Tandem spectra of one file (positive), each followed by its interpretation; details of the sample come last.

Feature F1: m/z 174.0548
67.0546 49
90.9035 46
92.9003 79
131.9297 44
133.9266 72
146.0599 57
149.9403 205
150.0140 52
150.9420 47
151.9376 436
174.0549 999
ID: Best ion formula, uncertain: C10H8NO2+. This spectrum alone may not be enough to confirm it. Observed at 118 s.

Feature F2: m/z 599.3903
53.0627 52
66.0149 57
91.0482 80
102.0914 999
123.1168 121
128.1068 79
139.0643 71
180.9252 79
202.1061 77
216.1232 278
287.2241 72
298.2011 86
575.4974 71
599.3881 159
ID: Low-mass fragments fit 128.1068 C7H14NO+, 123.1168 C9H15+, 102.0914 C5H12NO+. Formula: undetermined. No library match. Observed at 159 s.

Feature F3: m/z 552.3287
86.0966 217 C5H12N+
104.1071 737 C5H14NO+
124.9992 75 C2H6O4P+
167.0028 64
184.0732 999 C5H15NO4P+
347.4100 58
413.9620 54
451.2314 67
ID: Tentatively the lipid LPC 18:2;O2 (C26H50NO9P, [M+H]+). Estimated probability 0.91. Observed at 270 s.

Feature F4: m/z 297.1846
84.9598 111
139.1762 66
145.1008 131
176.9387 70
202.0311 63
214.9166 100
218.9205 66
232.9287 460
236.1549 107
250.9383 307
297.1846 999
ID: C20H25O2+; most likely C20H24O2 as [M+H]+. No structure assigned. Observed at 276 s.

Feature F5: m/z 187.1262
50.9044 54
83.0856 95 C6H11+ loss of C3H8N2S
88.0214 999 C3H6NS+ loss of C6H13N
122.9645 98
187.1262 137 precursor
ID: Tentatively 3-cyclohexyl-1,1-dimethylthiourea, CN(C)C(=S)NC1CCCCC1 (C9H18N2S, [M+H]+). Estimated probability 0.62. Observed at 329 s.
Candidates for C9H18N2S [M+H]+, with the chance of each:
- 3-cyclohexyl-1,1-dimethylthiourea, CN(C)C(=S)NC1CCCCC1: 0.62
- something else: 0.38

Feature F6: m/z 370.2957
60.0811 179 C3H10N+
85.0285 999 C4H5O2+
252.8318 45
370.2961 338 precursor
ID: Best ion formula, uncertain: C21H40NO4+. Estimated probability 0.64. Observed at 343 s.

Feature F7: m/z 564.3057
51.0677 16
86.0966 165 C5H12N+
101.0201 19
104.1069 999 C5H14NO+
146.9820 105 C2H5NaO4P+
269.2059 23
323.9382 27
505.2317 201 C25H39NaO7P+ loss of C3H9N
ID: Tentatively the lipid LPC 20:5 (C28H48NO7P, [M+Na]+). Estimated probability 0.50. Observed at 345 s.

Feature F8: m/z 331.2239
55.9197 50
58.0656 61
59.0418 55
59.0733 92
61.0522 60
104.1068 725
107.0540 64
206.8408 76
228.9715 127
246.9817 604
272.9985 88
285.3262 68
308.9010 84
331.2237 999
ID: Low-mass fragments fit 104.1068 C5H14NO+, 58.0656 C3H8N+. Formula: undetermined. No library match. Observed at 348 s.

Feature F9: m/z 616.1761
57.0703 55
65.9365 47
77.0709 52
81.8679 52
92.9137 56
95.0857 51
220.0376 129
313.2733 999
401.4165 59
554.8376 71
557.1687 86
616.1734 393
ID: Low-mass fragments fit 95.0857 C7H11+, 77.0709 C2H9N2O+, 57.0703 C4H9+. Formula: undetermined. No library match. Observed at 353 s.

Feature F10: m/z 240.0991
71.0733 44
86.0964 639 C5H12N+ loss of C3H7O5P
88.0376 38
125.0000 708 C2H6O4P+ loss of C6H13NO
181.0254 412 C5H10O5P+ loss of C3H9N
240.0994 999 precursor
ID: Tentatively C[N+](C)(C)CCOP(=O)(O)OCCC=O or a related isomer (C8H19NO5P, [M]+). Estimated probability 0.50. Observed at 356 s.
Candidates, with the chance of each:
- Glycero-3-phosphocholine, C[N+](C)(C)CCOP(=O)([O-])OCC(O)CO as [M+H-H2O]+: 0.30
- C[N+](C)(C)CCOP(=O)(O)OCCC=O as [M]+: 0.21
- C[N+](C)(C)CCOP(=O)([O-])OCC1CO1 as [M+H]+: 0.06
- 2-oxopropyl 2-(trimethylazaniumyl)ethyl phosphate, CC(=O)COP(=O)([O-])OCC[N+](C)(C)C as [M]+: 0.06
- something else: 0.37

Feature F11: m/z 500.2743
69.0710 33
81.0701 51 C6H9+
93.0703 43 C7H9+
95.0852 66 C7H11+
120.9660 205
141.0150 41 C4H6NaO4+
176.9923 56 C3H7NaO5P+
195.0036 88 C3H9NaO6P+
337.2741 298 C21H37O3+ loss of C2H7NNaO4P
439.2198 254
446.7932 49
457.2315 999 C21H39NaO7P+ loss of C2H5N
458.2340 94
500.2743 192 precursor
ID: Tentatively the lipid LPE 18:2 (C23H44NO7P, [M+Na]+). Estimated probability 0.52. Observed at 359 s.

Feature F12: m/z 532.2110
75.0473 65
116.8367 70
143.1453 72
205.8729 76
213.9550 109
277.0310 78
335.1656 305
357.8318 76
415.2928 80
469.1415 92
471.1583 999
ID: Formula candidates: C26H34N3O7S+ (score 0.21, explains 60%). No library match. Observed at 359 s.

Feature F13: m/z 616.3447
57.0704 35
59.0735 23
61.9124 26
67.0546 29
71.0856 37
85.1014 25
86.0600 39
86.0965 33
95.0855 32
98.0602 28
104.1067 211 C5H14NO+
122.0599 158 C7H8NO+
134.0595 31
140.0707 123 C7H10NO2+
152.0708 145 C8H10NO2+
170.0810 50 C8H12NO3+
188.0916 172 C8H14NO4+
220.0364 55 C7H11NO5P+
248.0726 25
313.2729 999 C19H37O3+
314.2773 37
325.0371 61
514.2917 55 C26H45NO7P+ loss of CH10O5
532.3013 97
557.1653 33
ID: C27H55NO12P+; most likely C27H54NO12P as [M+H]+. No structure assigned. Estimated probability 0.85. Observed at 361 s.
Candidates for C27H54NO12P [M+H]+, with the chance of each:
- CCCCCCCCCCCCCCCC(=O)OCC(O)COP(=O)(O)OCCNCC1(O)OCC(O)C(O)C1O: 0.41
- CCCCCCCCCCCCCCCC(=O)OC(CO)COP(=O)(O)OCCNCC1(O)OCC(O)C(O)C1O: 0.13
- something else: 0.46

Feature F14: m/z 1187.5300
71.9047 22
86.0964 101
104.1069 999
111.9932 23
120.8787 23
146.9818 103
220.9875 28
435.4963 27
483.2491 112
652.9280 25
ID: Low-mass fragments fit 104.1069 C5H14NO+, 86.0964 C5H12N+. Formula: undetermined. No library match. Observed at 362 s.

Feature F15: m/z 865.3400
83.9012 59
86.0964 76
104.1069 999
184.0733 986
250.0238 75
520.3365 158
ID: Low-mass fragments fit 104.1069 C5H14NO+, 86.0964 C5H12N+. Formula: undetermined. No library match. Observed at 363 s.

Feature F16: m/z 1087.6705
60.0811 57 C3H10N+
86.0965 183 C5H12N+
97.8938 13
104.1069 999 C5H14NO+
119.0072 12
125.0001 91 C2H6O4P+
171.0561 13
184.0732 987 C5H15NO4P+
206.0143 13
443.2431 15
526.3271 28
544.3395 186
ID: Best ion formula, uncertain: C56H101N2O14P2+. Estimated probability 0.59. Observed at 363 s.

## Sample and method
Organism: Rattus norvegicus
MS platform: Q Exactive
Preparation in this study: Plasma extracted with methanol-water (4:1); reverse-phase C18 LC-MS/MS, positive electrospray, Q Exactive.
Sample: method: C18 reverse phase, positive mode, Q Exactive; treatment: prebiotic diet; strain: Sprague-Dawley; time: day 60; light cycle: normal light-dark; latitude and longitude as deposited: 40.10 N, 102.50 W; material: blood plasma; extract: methanol-water (4:1)
Dataset: ONR Primary - Rat - plasma
Keywords: GNPS, ONR, sleep, metabolomics
